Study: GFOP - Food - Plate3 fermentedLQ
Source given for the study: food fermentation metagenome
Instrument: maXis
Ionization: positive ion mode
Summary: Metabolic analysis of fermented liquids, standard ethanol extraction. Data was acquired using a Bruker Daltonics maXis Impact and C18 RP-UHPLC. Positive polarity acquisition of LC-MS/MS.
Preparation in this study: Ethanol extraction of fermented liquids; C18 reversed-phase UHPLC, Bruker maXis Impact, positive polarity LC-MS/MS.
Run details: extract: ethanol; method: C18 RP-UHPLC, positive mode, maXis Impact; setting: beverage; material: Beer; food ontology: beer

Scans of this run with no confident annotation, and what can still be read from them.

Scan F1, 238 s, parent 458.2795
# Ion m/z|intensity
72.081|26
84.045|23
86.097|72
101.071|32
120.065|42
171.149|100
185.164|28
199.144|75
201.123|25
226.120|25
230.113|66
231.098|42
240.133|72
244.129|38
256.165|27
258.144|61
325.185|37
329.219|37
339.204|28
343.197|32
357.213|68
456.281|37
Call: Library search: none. Formula: undetermined. Fragments with one fitting formula: 171.149 C9H19N2O+, 120.065 C4H10NO3+, 101.071 C4H9N2O+, 86.097 C5H12N+, 84.045 C4H6NO+. Commonly read as 86.097 (leucine or isoleucine immonium), 84.045 (glutamate or glutamine fragment), though other structures fit.

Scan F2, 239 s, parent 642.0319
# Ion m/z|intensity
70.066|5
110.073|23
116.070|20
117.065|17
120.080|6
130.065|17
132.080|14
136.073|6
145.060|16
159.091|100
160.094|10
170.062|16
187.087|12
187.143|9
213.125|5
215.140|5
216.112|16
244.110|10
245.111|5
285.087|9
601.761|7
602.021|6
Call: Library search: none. Formula: undetermined. Fragments with one fitting formula: 159.091 C10H11N2+, 145.060 C5H9N2O3+, 132.080 C9H10N+, 130.065 C9H8N+, 120.080 C8H10N+, 116.070 C5H10NO2+. Commonly read as 159.091 (tryptophan immonium), 130.065 (indole methylene), though other structures fit.

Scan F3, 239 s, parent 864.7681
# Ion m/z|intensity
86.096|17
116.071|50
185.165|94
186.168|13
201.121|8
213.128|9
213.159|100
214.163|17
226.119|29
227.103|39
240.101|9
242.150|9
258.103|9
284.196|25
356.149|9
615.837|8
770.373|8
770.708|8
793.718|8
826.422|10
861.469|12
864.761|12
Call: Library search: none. Formula: undetermined. Fragments with one fitting formula: 116.071 C5H10NO2+, 86.096 C5H12N+. Commonly read as 86.096 (leucine or isoleucine immonium), though other structures fit.

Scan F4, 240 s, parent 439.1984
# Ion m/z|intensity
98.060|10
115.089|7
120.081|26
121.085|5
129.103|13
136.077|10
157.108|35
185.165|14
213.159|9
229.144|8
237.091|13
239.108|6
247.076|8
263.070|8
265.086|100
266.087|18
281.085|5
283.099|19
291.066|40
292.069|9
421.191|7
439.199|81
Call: [M+H]+ of C23H26N4O5; a weak lead is NC(N)=NCCCCNC(=O)C1c2cc(C=CC(=O)O)ccc2OC1c1ccc(O)cc1 or something close to it. Estimated probability 0.50.
Peak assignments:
  98.060 C5H8NO+
  120.081 C8H10N+
  157.108 C6H13N4O+
  213.159 C11H21N2O2+
  237.091 C16H13O2+
  247.076 C17H11O2+
  263.070 C17H11O3+
  265.086 C17H13O3+
  283.099 C20H13NO+•
  291.066 C18H11O4+
  439.199 C23H27N4O5+ precursor
Candidates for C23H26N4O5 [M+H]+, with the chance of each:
  NC(N)=NCCCCNC(=O)C1c2cc(C=CC(=O)O)ccc2OC1c1ccc(O)cc1 (38%)
  NC(N)=NCCCCNC(=O)C=Cc1ccc2c(c1)C(C(=O)O)C(c1ccc(O)cc1)O2 (7%)
  N=C(N)NCCCCNC(=O)C1C(=Cc2ccc(O)cc2)C(=O)OC1c1ccc(O)cc1 (in silico) (3%)
  something else (52%)

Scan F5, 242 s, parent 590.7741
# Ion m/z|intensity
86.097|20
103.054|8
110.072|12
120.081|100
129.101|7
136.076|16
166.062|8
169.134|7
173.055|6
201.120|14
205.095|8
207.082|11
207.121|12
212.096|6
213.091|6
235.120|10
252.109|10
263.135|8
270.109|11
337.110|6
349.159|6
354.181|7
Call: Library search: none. Formula: undetermined. Fragments with one fitting formula: 173.055 C6H9N2O4+, 169.134 C9H17N2O+, 120.081 C8H10N+, 103.054 C8H7+, 86.097 C5H12N+. Commonly read as 120.081 (phenylalanine immonium), 86.097 (leucine or isoleucine immonium), though other structures fit.

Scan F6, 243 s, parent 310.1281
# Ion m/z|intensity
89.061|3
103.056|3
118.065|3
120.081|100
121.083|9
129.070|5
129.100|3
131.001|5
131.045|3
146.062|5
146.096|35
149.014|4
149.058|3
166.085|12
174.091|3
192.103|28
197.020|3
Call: Ion C15H20NO6+, likely [M+H]+ of C15H19NO6; structure open. Class: Carboxylic acids and derivatives. Estimated probability 0.87.
Peak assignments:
  120.081 C8H10N+
  129.070 C10H9+
  146.096 C10H12N+
  166.085 C9H12NO2+

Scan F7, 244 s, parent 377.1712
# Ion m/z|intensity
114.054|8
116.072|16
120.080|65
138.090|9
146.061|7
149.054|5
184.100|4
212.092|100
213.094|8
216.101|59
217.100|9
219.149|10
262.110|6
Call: Best ion formula, uncertain: C19H25N2O6+. Estimated probability 0.51.
Peak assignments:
  114.054 C5H8NO2+
  120.080 C8H10N+
  212.092 C10H14NO4+
  216.101 C13H14NO2+
  219.149 C13H19N2O+

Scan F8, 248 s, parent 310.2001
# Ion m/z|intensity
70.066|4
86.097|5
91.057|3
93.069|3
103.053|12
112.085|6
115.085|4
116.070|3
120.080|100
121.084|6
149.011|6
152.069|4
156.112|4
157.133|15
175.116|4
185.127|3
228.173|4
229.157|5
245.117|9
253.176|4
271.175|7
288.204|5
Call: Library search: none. Ranked ion formulas (unconfirmed): C17H28NO4+, score 0.15. Fragments with one fitting formula: 120.080 C8H10N+. Commonly read as 120.080 (phenylalanine immonium), though other structures fit.

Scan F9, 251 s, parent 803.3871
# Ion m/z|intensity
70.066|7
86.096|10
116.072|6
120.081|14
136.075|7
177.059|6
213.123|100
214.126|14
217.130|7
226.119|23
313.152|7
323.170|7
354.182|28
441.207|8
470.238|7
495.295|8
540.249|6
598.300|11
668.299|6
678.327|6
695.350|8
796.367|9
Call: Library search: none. Formula: undetermined. Fragments with one fitting formula: 120.081 C8H10N+, 86.096 C5H12N+, 70.066 C4H8N+.

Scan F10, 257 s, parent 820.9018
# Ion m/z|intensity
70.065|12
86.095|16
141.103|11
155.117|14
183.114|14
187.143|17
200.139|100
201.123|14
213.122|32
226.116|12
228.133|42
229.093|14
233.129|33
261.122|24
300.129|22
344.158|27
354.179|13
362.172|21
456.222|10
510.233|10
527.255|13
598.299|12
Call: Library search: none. Formula: undetermined. Fragments with one fitting formula: 70.065 C4H8N+.

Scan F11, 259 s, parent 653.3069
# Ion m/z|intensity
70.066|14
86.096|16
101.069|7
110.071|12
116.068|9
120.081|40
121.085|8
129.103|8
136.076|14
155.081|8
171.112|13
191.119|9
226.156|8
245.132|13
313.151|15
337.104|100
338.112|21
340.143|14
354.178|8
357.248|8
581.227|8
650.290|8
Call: Best ion formula, uncertain: C36H41N6O6+. Estimated probability 0.51.
Peak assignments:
  70.066 C4H8N+
  86.096 C5H12N+
  110.071 C5H8N3+
  120.081 C8H10N+
  129.103 C6H13N2O+
  136.076 C8H10NO+
  155.081 C7H11N2O2+
  171.112 C8H15N2O2+
  245.132 C19H17+
  337.104 C16H13N6O3+
  338.112 C18H16N3O4+
  340.143 C22H18N3O+

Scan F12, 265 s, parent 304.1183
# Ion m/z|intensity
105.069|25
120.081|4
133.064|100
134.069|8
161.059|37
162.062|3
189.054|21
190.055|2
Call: Best ion formula, uncertain: C16H18NO5+. Estimated probability 0.70.
Peak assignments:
  105.069 C8H9+
  120.081 C8H10N+
  133.064 C9H9O+
  161.059 C10H9O2+
  189.054 C11H9O3+

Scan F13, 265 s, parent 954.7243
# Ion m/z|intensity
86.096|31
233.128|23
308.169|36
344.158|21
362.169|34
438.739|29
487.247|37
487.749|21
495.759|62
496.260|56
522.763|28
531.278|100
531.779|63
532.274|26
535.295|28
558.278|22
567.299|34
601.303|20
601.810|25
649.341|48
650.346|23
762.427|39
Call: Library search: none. Formula: undetermined. Fragments with one fitting formula: 86.096 C5H12N+. Commonly read as 86.096 (leucine or isoleucine immonium), though other structures fit.

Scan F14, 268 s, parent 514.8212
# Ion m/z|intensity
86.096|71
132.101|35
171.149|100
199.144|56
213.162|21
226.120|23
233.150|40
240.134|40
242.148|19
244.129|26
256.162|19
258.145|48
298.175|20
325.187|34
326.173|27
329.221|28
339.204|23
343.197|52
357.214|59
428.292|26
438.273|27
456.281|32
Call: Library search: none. Formula: undetermined. Fragments with one fitting formula: 171.149 C9H19N2O+, 86.096 C5H12N+. Commonly read as 86.096 (leucine or isoleucine immonium), though other structures fit.

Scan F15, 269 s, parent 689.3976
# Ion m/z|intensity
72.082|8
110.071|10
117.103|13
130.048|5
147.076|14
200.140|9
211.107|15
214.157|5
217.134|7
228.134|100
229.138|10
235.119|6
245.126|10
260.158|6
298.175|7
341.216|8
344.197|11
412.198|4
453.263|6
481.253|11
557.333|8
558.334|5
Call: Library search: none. Formula: undetermined. Fragments with one fitting formula: 147.076 C5H11N2O3+, 117.103 C5H13N2O+.

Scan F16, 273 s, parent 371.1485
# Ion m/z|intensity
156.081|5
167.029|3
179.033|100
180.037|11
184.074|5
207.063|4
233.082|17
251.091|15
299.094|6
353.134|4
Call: Ion C21H23O6+, likely [M+H]+ of C21H22O6; structure open. A better scan would help confirm this. Estimated probability 0.84.
Peak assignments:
  179.033 C9H7O4+
  251.091 C13H15O5+

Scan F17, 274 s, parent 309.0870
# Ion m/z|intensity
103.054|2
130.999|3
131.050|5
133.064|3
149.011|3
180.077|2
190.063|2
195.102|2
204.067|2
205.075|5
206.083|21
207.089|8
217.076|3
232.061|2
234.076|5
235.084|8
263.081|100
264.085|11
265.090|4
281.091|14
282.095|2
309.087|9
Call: [M+H]+ of C17H12N2O4, probably Flazin, O=C(O)c1cc2c([nH]c3ccccc32)c(-c2ccc(CO)o2)n1. Estimated probability 0.80.
Peak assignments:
  131.050 C9H7O+
  205.075 C14H9N2+
  206.083 C14H10N2+•
  263.081 C16H11N2O2+ (loss of CH2O2)
  281.091 C16H13N2O3+ (loss of CO)
  309.087 C17H13N2O4+ precursor
Candidates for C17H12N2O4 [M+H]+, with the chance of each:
  Flazin, O=C(O)c1cc2c([nH]c3ccccc32)c(-c2ccc(CO)o2)n1 (80%)
  something else (20%)

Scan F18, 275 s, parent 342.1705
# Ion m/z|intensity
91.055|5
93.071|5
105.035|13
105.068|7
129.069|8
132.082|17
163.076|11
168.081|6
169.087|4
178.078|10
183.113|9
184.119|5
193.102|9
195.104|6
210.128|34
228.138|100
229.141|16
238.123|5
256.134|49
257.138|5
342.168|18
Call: Best ion formula, uncertain: C20H24NO4+. Estimated probability 0.70.
Peak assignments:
  91.055 C7H7+
  129.069 C10H9+
  168.081 C12H10N+
  210.128 C15H16N+
  228.138 C15H18NO+
  238.123 C16H16NO+
  342.168 C20H24NO4+ precursor

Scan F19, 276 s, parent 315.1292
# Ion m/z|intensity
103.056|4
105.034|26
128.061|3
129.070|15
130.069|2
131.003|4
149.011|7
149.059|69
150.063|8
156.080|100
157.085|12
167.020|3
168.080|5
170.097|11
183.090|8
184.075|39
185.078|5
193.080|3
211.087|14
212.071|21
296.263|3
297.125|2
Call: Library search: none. Formula: undetermined. Fragments with one fitting formula: 170.097 C12H12N+, 156.080 C11H10N+, 129.070 C10H9+.

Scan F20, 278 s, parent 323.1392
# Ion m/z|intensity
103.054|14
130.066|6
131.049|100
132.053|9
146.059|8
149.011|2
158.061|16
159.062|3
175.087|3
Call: Tentatively O=C(C=Cc1ccccc1)NCCC1(O)C(=O)Nc2ccccc21 (C19H18N2O3, [M+H]+). Estimated probability 0.68.
Peak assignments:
  103.054 C8H7+
  131.049 C9H7O+
  146.059 C9H8NO+
Candidates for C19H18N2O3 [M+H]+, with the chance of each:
  O=C(C=Cc1ccccc1)NCCC1(O)C(=O)Nc2ccccc21 (68%)
  something else (32%)

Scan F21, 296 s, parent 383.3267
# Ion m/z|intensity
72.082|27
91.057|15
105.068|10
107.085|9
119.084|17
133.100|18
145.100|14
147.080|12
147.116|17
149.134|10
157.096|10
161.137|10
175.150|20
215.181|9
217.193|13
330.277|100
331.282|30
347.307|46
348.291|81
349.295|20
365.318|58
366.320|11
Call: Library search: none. Formula: undetermined. Fragments with one fitting formula: 147.116 C11H15+, 133.100 C10H13+, 107.085 C8H11+.

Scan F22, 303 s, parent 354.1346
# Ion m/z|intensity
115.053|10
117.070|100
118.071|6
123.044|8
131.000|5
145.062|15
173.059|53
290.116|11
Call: Best ion formula, uncertain: C20H20NO5+. Estimated probability 0.55.
Peak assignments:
  117.070 C9H9+
  123.044 C7H7O2+
  173.059 C11H9O2+
  290.116 C19H16NO2+ (loss of CH2O2 + H2O)
